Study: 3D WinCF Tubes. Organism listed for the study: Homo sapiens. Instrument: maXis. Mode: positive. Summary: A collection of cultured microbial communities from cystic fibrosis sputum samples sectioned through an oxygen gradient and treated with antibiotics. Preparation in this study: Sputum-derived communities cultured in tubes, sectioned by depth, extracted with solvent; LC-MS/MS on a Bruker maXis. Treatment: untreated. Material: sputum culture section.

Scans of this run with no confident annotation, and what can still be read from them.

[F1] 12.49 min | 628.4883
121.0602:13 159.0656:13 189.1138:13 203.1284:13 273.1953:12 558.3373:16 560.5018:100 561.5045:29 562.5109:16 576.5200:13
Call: Unassigned.

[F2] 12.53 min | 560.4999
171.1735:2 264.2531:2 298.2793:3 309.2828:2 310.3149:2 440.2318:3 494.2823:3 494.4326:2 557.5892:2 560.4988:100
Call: Ion formula C34H67NNaO3+; adduct and structure open. Another ion of the same compound would help confirm this.

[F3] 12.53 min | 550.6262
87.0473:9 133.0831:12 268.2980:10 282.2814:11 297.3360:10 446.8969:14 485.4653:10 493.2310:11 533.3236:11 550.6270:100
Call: Tentative composition C38H80N+. This scan alone may not settle the call.

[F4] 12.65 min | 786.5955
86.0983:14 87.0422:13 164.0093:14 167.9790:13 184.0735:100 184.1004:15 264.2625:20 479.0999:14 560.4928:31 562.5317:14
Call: Tentative composition C44H85NO8P+.
Assigned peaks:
- 164.0093 = C4H7NO4P+
- 562.5317 = C33H73NO3P+

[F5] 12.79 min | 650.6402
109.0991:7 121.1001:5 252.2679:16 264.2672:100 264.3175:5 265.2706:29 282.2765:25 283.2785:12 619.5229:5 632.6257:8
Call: Likely formula C42H83NO3 ([M+H]+, ion C42H84NO3+). This scan alone may not settle the call.
Assigned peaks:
- 121.1001 = C9H13+
- 252.2679 = C17H34N+
- 264.2672 = C18H34N+
- 282.2765 = C18H36NO+

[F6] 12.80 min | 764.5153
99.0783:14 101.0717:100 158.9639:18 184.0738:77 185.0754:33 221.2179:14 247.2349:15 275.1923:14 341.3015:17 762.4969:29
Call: Tentative composition C43H75NO8P+. This scan alone may not settle the call.

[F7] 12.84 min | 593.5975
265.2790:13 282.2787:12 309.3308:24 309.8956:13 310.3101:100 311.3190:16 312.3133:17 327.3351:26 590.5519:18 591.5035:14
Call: Tentative composition C38H77N2O2+.
Assigned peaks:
- 282.2787 = C18H36NO+
- 310.3101 = C20H40NO+
- 327.3351 = C20H43N2O+
Structure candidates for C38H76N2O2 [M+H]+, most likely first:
- 38% CCCCCCCCCCCCCCCCCC(=O)NCCNC(=O)CCCCCCCCCCCCCCCCC
- 9% CC(C)CCCCCCCCCCCCCCC(=O)NCCNC(=O)CCCCCCCCCCCCCCC(C)C
- 53% other

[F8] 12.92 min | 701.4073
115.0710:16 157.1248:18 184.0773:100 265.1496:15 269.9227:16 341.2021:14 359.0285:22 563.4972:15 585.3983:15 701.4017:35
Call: Tentative composition C42H63KO4P+. Another ion of the same compound would help confirm this.

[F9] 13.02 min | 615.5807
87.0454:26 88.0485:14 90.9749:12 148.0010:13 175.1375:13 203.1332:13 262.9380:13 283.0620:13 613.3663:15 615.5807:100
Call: Tentative composition C38H76N2NaO2+. Another ion of the same compound would help confirm this.

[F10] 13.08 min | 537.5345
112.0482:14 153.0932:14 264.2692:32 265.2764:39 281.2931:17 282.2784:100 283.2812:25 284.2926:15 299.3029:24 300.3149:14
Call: Tentative composition C34H69N2O2+. This scan alone may not settle the call.
Assigned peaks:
- 264.2692 = C18H34N+
- 281.2931 = C18H37N2+
- 282.2784 = C18H36NO+
- 284.2926 = C18H38NO+
- 299.3029 = C18H39N2O+
Structure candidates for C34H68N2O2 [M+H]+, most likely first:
- 24% N-[2-(hexadecanoylamino)ethyl]hexadecanamide, CCCCCCCCCCCCCCCC(=O)NCCNC(=O)CCCCCCCCCCCCCCC
- 3% 2-hexyl-N-[2-(2-hexyldecanoylamino)ethyl]decanamide, CCCCCCCCC(CCCCCC)C(=O)NCCNC(=O)C(CCCCCC)CCCCCCCC
- 73% other

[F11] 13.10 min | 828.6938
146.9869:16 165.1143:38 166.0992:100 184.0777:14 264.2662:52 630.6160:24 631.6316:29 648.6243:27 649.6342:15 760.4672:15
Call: Probably HexCer 42:1;O3, C48H93NO9, as [M+H]+.
Assigned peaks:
- 264.2662 = C18H34N+
- 630.6160 = C42H80NO2+
- 631.6316 = C43H83O2+
- 648.6243 = C42H82NO3+

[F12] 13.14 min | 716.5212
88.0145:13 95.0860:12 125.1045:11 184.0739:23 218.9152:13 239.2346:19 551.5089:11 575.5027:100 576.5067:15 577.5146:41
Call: Tentative composition C39H75NO8P+.
Assigned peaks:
- 95.0860 = C7H11+
- 239.2346 = C16H31O+
- 575.5027 = C37H67O4+
- 577.5146 = C37H69O4+

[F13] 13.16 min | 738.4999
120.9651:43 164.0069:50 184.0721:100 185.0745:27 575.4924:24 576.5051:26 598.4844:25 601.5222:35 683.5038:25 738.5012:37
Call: Tentative composition C39H74NNaO8P+. This scan alone may not settle the call.
Assigned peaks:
- 164.0069 = C2H8NNaO4P+
- 598.4844 = C38H64NO4+
- 683.5038 = C39H72O7P+ (loss of H2NNaO)
- 738.5012 = C39H74NNaO8P+ (precursor)

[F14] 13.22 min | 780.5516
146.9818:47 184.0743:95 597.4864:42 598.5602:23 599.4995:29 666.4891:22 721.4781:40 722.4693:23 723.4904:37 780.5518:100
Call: Probably PC 36:5, C44H78NO8P, as [M+H]+.
Assigned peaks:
- 599.4995 = C39H67O4+
- 721.4781 = C41H70O8P+ (loss of C3H9N)
- 722.4693 = C40H69NO8P+ (loss of C4H10)
- 723.4904 = C41H72O8P+ (loss of C3H7N)
- 780.5518 = C44H79NO8P+ (precursor)

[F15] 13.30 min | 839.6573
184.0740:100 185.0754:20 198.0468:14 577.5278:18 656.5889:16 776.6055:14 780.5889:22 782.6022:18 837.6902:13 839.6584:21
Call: A weak lead: PC O-40:5, C48H88NO7P, [M+NH4]+. This scan alone may not settle the call.
Assigned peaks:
- 780.5889 = C45H83NO7P+ (loss of C3H9N)
- 782.6022 = C45H85NO7P+ (loss of C3H7N)
- 839.6584 = C48H92N2O7P+ (precursor)
